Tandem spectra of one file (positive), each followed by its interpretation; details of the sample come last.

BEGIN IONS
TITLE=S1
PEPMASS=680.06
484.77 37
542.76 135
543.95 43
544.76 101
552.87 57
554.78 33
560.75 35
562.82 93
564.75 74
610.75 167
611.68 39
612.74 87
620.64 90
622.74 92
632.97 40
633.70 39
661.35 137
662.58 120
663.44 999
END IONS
Reads as inorganic or metal-containing ion. Confidence 0.65. RT 3444 s.

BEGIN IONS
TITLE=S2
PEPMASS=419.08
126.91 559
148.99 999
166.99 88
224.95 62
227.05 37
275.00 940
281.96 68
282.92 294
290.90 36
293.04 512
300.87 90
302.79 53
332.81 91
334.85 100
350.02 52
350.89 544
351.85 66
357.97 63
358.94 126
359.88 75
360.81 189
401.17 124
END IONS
Reads as inorganic or metal-containing ion. Confidence 0.65. RT 3417 s.

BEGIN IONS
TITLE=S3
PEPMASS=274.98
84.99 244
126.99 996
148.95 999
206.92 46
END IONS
Reads as inorganic or metal-containing ion. Confidence 0.65. RT 3423 s.

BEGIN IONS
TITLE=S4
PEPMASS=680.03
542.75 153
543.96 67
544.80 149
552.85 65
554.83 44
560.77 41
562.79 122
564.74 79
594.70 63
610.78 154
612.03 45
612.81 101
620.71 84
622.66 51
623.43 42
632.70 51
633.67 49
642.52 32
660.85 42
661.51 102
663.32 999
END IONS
Reads as inorganic or metal-containing ion. Confidence 0.65. RT 3433 s.

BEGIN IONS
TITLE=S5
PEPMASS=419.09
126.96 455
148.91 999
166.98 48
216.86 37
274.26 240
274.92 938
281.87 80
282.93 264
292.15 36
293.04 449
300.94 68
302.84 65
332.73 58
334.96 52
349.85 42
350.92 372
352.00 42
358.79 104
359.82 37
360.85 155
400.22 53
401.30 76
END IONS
Reads as inorganic or metal-containing ion. Confidence 0.65. RT 3437 s.

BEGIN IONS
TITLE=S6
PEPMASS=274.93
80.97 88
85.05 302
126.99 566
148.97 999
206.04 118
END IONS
Reads as inorganic or metal-containing ion. Confidence 0.65. RT 3476 s.

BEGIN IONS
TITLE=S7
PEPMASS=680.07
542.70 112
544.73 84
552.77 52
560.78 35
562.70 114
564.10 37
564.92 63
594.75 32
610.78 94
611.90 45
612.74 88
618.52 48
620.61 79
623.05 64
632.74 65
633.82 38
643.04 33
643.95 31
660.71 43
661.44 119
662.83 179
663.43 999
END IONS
Reads as inorganic or metal-containing ion. Confidence 0.65. RT 3466 s.

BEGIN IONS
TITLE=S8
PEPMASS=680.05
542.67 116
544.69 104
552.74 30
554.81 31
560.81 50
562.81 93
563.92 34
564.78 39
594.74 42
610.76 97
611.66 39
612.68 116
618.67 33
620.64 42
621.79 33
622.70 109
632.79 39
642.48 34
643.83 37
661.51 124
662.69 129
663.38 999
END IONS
Reads as inorganic or metal-containing ion. Confidence 0.65. RT 3521 s.

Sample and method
Source: Pelagomonas sp.
Mass spectrometer: LTQ XL
Preparation in this study: Total lipid extracts of phytoplankton cultures analysed by LC-MS on an LTQ XL in positive ion mode.
Extract: total lipid extract
Strain: CCMP1756
Medium: iron-free medium
Method: LTQ XL, positive mode
Dataset: Eukaryotic marine phytoplankton cultures total lipid extracts positive mode
MassIVE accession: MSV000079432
